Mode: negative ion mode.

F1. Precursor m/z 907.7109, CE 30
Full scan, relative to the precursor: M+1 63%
mz 168.043 height 71 annotation C4H11NO4P-
mz 762.593 height 3
mz 833.474 height 4
mz 833.675 height 100 annotation C46H94N2O8P- (loss of C3H6O2)
mz 834.681 height 15
What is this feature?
Ion C49H100N2O10P-, likely [M+CH3COO]- of C47H97N2O8P; structure open. Class: Sphingolipids. Elutes at 17.1 min.

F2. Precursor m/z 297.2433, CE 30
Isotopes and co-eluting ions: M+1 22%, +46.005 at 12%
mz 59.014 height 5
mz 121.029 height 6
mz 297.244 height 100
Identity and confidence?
Best ion formula, uncertain: C18H33O3-. A better scan would help confirm this. Elutes at 17.1 min.

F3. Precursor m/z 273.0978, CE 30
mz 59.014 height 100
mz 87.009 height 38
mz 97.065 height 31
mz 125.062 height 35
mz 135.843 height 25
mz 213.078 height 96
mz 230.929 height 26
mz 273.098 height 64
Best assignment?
Composition C12H17O7-; not identified further. The spectrum may be mixed. Elutes at 17.1 min.

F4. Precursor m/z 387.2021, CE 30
mz 59.014 height 100 annotation C2H3O2-
mz 96.885 height 20
mz 99.045 height 18 annotation C5H7O2-
mz 126.117 height 22
mz 196.854 height 18
mz 218.116 height 18
mz 340.981 height 16
mz 378.287 height 20
mz 387.204 height 43 annotation C19H31O8- precursor
Annotation?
Best ion formula, uncertain: C19H31O8-. A better scan would help confirm this. The spectrum may be mixed. Elutes at 17.1 min.

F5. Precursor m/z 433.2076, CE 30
mz 59.014 height 100 annotation C2H3O2-
mz 62.913 height 22
mz 87.009 height 28 annotation C3H3O3-
mz 121.998 height 22
mz 143.071 height 28 annotation C7H11O3-
mz 192.971 height 21
Which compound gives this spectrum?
Best ion formula, uncertain: C20H33O10-. The spectrum may be mixed. Elutes at 17.1 min.

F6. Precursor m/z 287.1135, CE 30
mz 59.014 height 100 annotation C2H3O2-
mz 87.008 height 6 annotation C3H3O3-
mz 99.045 height 4
mz 203.974 height 9
mz 227.974 height 16
mz 228.980 height 4
mz 269.181 height 4
mz 287.112 height 4 annotation C13H19O7- precursor
Best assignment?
Best ion formula, uncertain: C13H19O7-. The spectrum may be mixed. Elutes at 17.1 min.

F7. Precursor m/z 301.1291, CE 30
mz 59.014 height 100 annotation C2H3O2-
mz 81.998 height 17
mz 87.009 height 28 annotation C3H3O3-
mz 97.066 height 20 annotation C6H9O-
mz 121.030 height 59 annotation C7H5O2- (loss of C7H16O5)
Best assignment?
Best ion formula, uncertain: C14H21O7-. The spectrum may be mixed. Elutes at 17.1 min.

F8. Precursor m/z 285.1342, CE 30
mz 50.009 height 24
mz 59.014 height 100 annotation C2H3O2-
mz 87.009 height 23 annotation C3H3O3- (loss of C11H18O3)
mz 109.844 height 24
mz 121.029 height 46 annotation C7H5O2- (loss of C7H16O4)
mz 267.199 height 34
mz 285.134 height 31 annotation C14H21O6- precursor
Which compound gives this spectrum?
Best ion formula, uncertain: C14H21O6-. The spectrum may be mixed. Elutes at 17.1 min.

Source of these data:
Acquired on: Thermo Orbitrap ID-X Tribrid
This injection: method: negative mode lipidomics, C18; run type: pooled QC; material: Worms; chromatography: Reversed phase; Thermo Accucore Vanquish C18+ UHPLC (100 x 2.1mm, 1.5um)
Study: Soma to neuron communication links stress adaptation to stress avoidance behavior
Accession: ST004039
